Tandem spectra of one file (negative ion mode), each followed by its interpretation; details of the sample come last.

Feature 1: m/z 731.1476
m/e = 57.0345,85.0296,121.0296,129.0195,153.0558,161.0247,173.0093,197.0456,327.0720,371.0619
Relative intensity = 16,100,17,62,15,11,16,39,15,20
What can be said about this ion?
Formula candidates: C33H31O19- (score 0.86, explains 100%). If right, neutral C33H32O19, [M-H]-. Under C33H31O19-: fragment formulas: 371.0619 C15H15O11-, 327.0720 C14H15O9-, 197.0456 C9H9O5-, 173.0093 C6H5O6-, 161.0247 C9H5O3-, 153.0558 C8H9O3-, 129.0195 C5H5O4-, 121.0296 C7H5O2-, 85.0296 C4H5O2-, 57.0345 C3H5O-. Energy setting: 27.5.

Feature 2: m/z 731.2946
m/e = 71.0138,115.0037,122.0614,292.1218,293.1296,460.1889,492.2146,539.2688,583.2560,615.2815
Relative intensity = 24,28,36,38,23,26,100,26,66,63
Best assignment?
Small ions: 122.0614 C7H8NO-, 115.0037 C4H3O4-, 71.0138 C3H3O2-. Energy setting: 27.5.

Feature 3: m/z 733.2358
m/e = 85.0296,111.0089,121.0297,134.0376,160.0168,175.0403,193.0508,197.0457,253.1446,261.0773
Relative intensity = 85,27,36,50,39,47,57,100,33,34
label = C4H5O2-,C5H3O3-,C7H5O2-,C8H6O2-•,-,C10H7O3-,C10H9O4-,C9H9O5-,C14H21O4-,C14H13O5-
Which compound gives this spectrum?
Best ion formula, uncertain: C35H41O17-. (p = 0.62). Energy setting: 27.5.

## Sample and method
Study organism: Leonurus japonicus
MS platform: Q Exactive
Data set: Reference metabolome of Leonurus japonicus, several tissues, redundant spectra removed
